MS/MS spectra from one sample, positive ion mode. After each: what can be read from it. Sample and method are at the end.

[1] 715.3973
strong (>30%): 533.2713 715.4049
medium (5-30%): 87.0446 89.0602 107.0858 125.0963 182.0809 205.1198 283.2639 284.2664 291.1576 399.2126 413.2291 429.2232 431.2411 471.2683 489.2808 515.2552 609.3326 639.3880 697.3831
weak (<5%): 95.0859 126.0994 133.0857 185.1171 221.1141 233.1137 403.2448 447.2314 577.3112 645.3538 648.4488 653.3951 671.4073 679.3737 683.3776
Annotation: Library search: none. Formula: undetermined. Mass differences fit CO2 to 671.4073. By mass alone: 133.0857 C6H13O3+, 125.0963 C8H13O+, 107.0858 C8H11+, 95.0859 C7H11+, 89.0602 C4H9O2+, 87.0446 C4H7O2+. Commonly read as 89.0602 (polyethylene glycol unit), though other structures fit. Retention time: 866 s.

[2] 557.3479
strong (>30%): 81.0705 [C6H9+] 95.0860 [C7H11+] 107.0860 [C8H11+] 109.1017 [C8H13+] 121.1015 [C9H13+] 149.0235 [C8H5O3+] 159.0441 [C10H7O2+] 557.3557
medium (5-30%): 79.0551 [C6H7+] 83.0864 [C6H11+] 93.0705 [C7H9+] 105.0702 [C8H9+] 109.0652 [C7H9O+] 111.0810 [C7H11O+] 119.0858 [C9H11+] 123.0810 [C8H11O+] 123.1177 [C9H15+] 131.0498 [C9H7O+] 131.0861 [C10H11+] 133.1013 [C10H13+] 135.1168 [C10H15+] 145.1014 [C11H13+] 147.1176 [C11H15+] 149.0963 [C10H13O+] 151.1127 [C10H15O+] 159.1177 [C12H15+] 163.1121 [C11H15O+] 163.1486 [C12H19+] 173.1331 [C13H17+] 175.1488 [C13H19+] 239.0699 [C15H11O3+] 373.3116 [C25H41O2+ loss of C8H8O5] 443.2951 [C31H39O2+ loss of C2H10O5] 461.3063 [C31H41O3+ loss of C2H8O4] 479.3142 503.3152 [C33H43O4+ loss of 3 H2O]
Annotation: Best ion formula, uncertain: C33H49O7+. Another ion of the same compound would help confirm this. Estimated probability 0.79. Retention time: 867 s.

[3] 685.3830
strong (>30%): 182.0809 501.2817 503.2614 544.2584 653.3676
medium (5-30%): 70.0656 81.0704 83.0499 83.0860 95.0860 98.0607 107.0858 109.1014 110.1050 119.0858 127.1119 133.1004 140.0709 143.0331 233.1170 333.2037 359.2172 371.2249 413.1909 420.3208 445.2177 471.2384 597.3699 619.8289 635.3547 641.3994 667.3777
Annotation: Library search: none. Formula: undetermined. By mass alone: 140.0709 C7H10NO2+, 127.1119 C8H15O+, 119.0858 C9H11+, 109.1014 C8H13+, 107.0858 C8H11+, 95.0860 C7H11+, 83.0860 C6H11+, 81.0704 C6H9+, 70.0656 C4H8N+. Retention time: 868 s.

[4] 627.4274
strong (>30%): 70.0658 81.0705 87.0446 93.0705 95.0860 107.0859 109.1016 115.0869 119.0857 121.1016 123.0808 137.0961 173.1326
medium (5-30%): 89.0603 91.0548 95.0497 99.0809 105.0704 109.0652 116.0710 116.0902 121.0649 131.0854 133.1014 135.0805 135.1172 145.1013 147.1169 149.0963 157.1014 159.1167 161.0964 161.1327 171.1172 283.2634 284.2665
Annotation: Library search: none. Formula: undetermined. By mass alone: 173.1326 C13H17+, 171.1172 C13H15+, 161.1327 C12H17+, 159.1167 C12H15+, 157.1014 C12H13+, 149.0963 C10H13O+, 147.1169 C11H15+, 145.1013 C11H13+, 137.0961 C9H13O+, 135.1172 C10H15+, 135.0805 C9H11O+, 133.1014 C10H13+, 131.0854 C10H11+, 123.0808 C8H11O+, 121.1016 C9H13+, 121.0649 C8H9O+, 119.0857 C9H11+, 116.0710 C5H10NO2+, 115.0869 C5H11N2O+, 109.1016 C8H13+, 109.0652 C7H9O+, 107.0859 C8H11+, 105.0704 C8H9+, 99.0809 C6H11O+, 95.0860 C7H11+, 95.0497 C6H7O+, 93.0705 C7H9+, 91.0548 C7H7+, 89.0603 C4H9O2+, 87.0446 C4H7O2+. Commonly read as 91.0548 (benzyl or tropylium), 89.0603 (polyethylene glycol unit), though other structures fit. Retention time: 869 s.

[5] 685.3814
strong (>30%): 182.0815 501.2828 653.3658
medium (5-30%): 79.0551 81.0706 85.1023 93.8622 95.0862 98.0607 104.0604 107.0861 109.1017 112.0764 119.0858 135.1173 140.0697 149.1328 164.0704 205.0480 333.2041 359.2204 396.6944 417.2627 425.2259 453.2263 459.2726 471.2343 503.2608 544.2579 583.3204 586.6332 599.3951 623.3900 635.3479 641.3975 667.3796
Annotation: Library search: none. Formula: undetermined. By mass alone: 149.1328 C11H17+, 135.1173 C10H15+, 119.0858 C9H11+, 109.1017 C8H13+, 107.0861 C8H11+, 98.0607 C5H8NO+, 95.0862 C7H11+. Retention time: 870 s.

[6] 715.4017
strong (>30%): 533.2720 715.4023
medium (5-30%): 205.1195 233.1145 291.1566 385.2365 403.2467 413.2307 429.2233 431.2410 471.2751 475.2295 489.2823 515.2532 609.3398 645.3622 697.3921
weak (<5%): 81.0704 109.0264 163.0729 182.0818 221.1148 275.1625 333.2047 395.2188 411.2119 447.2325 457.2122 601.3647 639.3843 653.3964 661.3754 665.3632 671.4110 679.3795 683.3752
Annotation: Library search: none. Formula: undetermined. Mass differences fit H2O to 697.3921. By mass alone: 81.0704 C6H9+. Retention time: 872 s.

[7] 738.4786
strong (>30%): 71.0498 [C4H7O+] 81.0705 [C6H9+] 93.0704 [C7H9+] 95.0860 [C7H11+] 107.0859 [C8H11+] 109.0651 [C7H9O+] 121.1013 [C9H13+] 135.0804 [C9H11O+] 135.1168 [C10H15+] 161.0961 [C11H13O+] 163.1117 [C11H15O+] 181.1222 [C11H17O2+]
medium (5-30%): 79.0549 [C6H7+] 83.0497 [C5H7O+] 91.0547 [C7H7+] 95.0497 [C6H7O+] 97.0653 [C6H9O+] 105.0703 [C8H9+] 109.1015 [C8H13+] 111.0806 [C7H11O+] 119.0857 [C9H11+] 121.0649 [C8H9O+] 123.0807 [C8H11O+] 131.0858 [C10H11+] 133.1011 [C10H13+] 137.0963 [C9H13O+] 145.1013 [C11H13+] 147.1170 [C11H15+] 149.0961 [C10H13O+] 149.1322 [C11H17+] 151.1118 [C10H15O+] 153.0546 [C8H9O3+] 159.1169 [C12H15+] 173.1322 [C13H17+] 177.1636 [C13H21+] 191.1431 [C13H19O+]
Annotation: Best ion formula, uncertain: C40H68NO11+. Another ion of the same compound would help confirm this. Estimated probability 0.83. Retention time: 873 s.

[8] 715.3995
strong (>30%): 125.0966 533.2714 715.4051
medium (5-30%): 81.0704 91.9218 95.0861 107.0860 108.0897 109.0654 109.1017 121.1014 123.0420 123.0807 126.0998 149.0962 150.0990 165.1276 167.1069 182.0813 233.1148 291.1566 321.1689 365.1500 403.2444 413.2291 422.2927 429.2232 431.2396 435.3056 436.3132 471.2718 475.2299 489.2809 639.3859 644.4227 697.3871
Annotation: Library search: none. Formula: undetermined. By mass alone: 167.1069 C10H15O2+, 165.1276 C11H17O+, 149.0962 C10H13O+, 125.0966 C8H13O+, 123.0807 C8H11O+, 121.1014 C9H13+, 109.1017 C8H13+, 109.0654 C7H9O+, 107.0860 C8H11+, 95.0861 C7H11+, 81.0704 C6H9+. Retention time: 877 s.

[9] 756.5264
strong (>30%): 107.0859 [C8H11+] 123.0807 [C8H11O+] 125.0963 [C8H13O+] 149.0962 [C10H13O+] 153.0910 [C9H13O2+] 167.1066 [C10H15O2+] 185.1173 [C10H17O3+] 671.4515 [C40H63O8+ loss of CH11NO3]
medium (5-30%): 79.0548 [C6H7+] 81.0704 [C6H9+] 93.0704 [C7H9+] 95.0860 [C7H11+] 97.0653 [C6H9O+] 97.1016 [C7H13+] 109.0651 [C7H9O+] 109.1015 [C8H13+] 111.0808 [C7H11O+] 119.0858 [C9H11+] 121.1014 [C9H13+] 131.0857 [C10H11+] 133.1012 [C10H13+] 135.0804 [C9H11O+] 137.0961 [C9H13O+] 139.1117 [C9H15O+] 159.1168 [C12H15+] 163.1115 [C11H15O+] 177.1274 [C12H17O+] 207.1378 [C13H19O2+] 237.1480 [C14H21O3+] 247.1693 [C16H23O2+] 265.1796 [C16H25O3+] 349.2369 407.2793 [C24H39O5+] 461.3259 [C28H45O5+] 653.4414 [C40H61O7+ loss of CH13NO4] 689.4617 [C40H65O9+ loss of CH9NO2]
Annotation: Likely formula C41H70O11 ([M+NH4]+, ion C41H74NO11+). Estimated probability 1.00. Retention time: 878 s.
Possible structures for C41H70O11 [M+NH4]+ (probability): COC1CC(CC2CCC(C)C(C(C)C(=O)O)O2)OC2(OC(C)(C3CCC(C)(C4OC(C5OC(CO)(OC)C(C)CC5C)CC4C)O3)CC2C)C1C, p=0.08; COCC1(O)OC(C2CC(C)C(C3(C)CCC(C4(C)CC(C)C5(OC(CC6CCC(C)C(C(C)C(=O)O)O6)CC(OC)C5C)O4)O3)O2)C(C)CC1C, p=0.04; COC(=O)C(C)C1OC(CC2CC(OC)C(C)C3(O2)OC(C)(C2CCC(C)(C4OC(C5OC(O)(CO)C(C)CC5C)CC4C)O2)CC3C)CCC1C (in silico), p=0.04; COC1CC(CC(O)CCC(C)C=C(C)C(=O)O)OC2(OC(C)(C3CCC(C)(C4OC(C5OC(OC)(OC)C(C)CC5C)CC4C)O3)CC2C)C1C, p=0.04; not listed, p=0.80

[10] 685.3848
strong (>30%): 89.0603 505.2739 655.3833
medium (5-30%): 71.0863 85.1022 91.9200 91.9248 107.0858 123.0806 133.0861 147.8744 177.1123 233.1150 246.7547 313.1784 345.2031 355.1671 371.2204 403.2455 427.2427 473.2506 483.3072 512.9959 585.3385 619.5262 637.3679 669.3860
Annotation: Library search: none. Formula: undetermined. By mass alone: 133.0861 C6H13O3+, 123.0806 C8H11O+, 107.0858 C8H11+, 89.0603 C4H9O2+. Commonly read as 133.0861 (polyethylene glycol unit), 89.0603 (polyethylene glycol unit), though other structures fit. Retention time: 882 s.

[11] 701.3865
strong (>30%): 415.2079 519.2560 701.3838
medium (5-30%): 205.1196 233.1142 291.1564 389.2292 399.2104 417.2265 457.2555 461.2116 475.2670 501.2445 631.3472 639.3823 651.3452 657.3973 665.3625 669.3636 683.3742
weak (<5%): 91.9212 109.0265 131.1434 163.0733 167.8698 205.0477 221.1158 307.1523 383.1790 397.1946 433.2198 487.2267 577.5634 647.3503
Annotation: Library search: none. Formula: undetermined. Mass differences fit CO2 to 657.3973. By mass alone: 131.1434 C8H19O+. Retention time: 882 s.

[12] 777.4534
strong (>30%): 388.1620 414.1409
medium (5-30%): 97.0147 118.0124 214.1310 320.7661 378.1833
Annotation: Best ion formula, uncertain: C41H70KO11+. Another ion of the same compound would help confirm this. Retention time: 885 s.

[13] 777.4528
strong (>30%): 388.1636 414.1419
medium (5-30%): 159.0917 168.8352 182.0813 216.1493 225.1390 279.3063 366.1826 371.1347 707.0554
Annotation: Best ion formula, uncertain: C41H70KO11+. Another ion of the same compound would help confirm this. Retention time: 887 s.

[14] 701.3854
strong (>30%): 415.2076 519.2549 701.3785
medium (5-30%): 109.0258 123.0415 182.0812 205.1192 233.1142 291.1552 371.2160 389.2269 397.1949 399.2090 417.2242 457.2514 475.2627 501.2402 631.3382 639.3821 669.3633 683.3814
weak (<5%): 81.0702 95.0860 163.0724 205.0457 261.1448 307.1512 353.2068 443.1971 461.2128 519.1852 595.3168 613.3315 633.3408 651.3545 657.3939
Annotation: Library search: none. Formula: undetermined. By mass alone: 95.0860 C7H11+, 81.0702 C6H9+. Retention time: 893 s.

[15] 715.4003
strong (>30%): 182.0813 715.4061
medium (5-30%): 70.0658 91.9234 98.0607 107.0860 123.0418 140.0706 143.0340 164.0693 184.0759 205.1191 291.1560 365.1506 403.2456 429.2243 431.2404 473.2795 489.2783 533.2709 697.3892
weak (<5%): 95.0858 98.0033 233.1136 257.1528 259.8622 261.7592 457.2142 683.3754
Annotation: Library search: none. Formula: undetermined. By mass alone: 143.0340 C6H7O4+, 140.0706 C7H10NO2+, 107.0860 C8H11+. Retention time: 901 s.

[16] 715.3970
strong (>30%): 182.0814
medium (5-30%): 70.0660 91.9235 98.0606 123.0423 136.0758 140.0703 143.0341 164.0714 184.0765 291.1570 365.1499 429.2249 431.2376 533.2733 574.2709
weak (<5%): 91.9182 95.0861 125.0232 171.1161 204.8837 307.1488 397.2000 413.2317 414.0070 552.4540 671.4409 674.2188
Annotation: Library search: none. Formula: undetermined. By mass alone: 143.0341 C6H7O4+, 136.0758 C8H10NO+, 98.0606 C5H8NO+. Retention time: 902 s.

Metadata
Sample origin: Streptomyces scabies
Instrument: Q Exactive
Run details: medium: YMS; genotype: wild type; extract: methanol
Title: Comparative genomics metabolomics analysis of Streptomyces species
